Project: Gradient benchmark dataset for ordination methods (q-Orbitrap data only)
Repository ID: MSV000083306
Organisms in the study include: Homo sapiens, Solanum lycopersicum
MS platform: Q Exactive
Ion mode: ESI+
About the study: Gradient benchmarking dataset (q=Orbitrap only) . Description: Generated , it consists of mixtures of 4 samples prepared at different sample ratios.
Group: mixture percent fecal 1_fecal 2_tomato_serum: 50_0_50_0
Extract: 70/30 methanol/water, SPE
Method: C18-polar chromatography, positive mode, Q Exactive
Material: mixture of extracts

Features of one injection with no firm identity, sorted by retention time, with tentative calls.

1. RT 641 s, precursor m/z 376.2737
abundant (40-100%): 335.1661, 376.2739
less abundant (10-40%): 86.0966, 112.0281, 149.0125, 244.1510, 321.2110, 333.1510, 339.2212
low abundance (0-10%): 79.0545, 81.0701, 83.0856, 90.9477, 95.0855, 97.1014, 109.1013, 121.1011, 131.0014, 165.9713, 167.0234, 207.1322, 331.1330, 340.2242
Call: Fragments with one fitting formula: 95.0855 C7H11+, 86.0966 C5H12N+, 81.0701 C6H9+.

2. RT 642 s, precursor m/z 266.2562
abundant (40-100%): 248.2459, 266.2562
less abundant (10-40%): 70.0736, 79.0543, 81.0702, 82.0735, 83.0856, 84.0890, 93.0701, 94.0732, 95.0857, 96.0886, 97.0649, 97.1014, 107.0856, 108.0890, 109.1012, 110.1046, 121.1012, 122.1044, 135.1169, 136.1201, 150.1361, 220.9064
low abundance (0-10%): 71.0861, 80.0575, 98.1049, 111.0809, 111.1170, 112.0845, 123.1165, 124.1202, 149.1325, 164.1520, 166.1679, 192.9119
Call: Ion formula C18H33O+; adduct and structure open. Class: Fatty Acyls. The selected precursor is its M+1 isotope peak. Confidence 0.98.

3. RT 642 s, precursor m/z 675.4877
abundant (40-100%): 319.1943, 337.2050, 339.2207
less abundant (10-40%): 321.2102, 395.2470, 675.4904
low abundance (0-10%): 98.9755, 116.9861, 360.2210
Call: Tentative formulas, best first: C37H73O6P2+ (82% of fragment height).
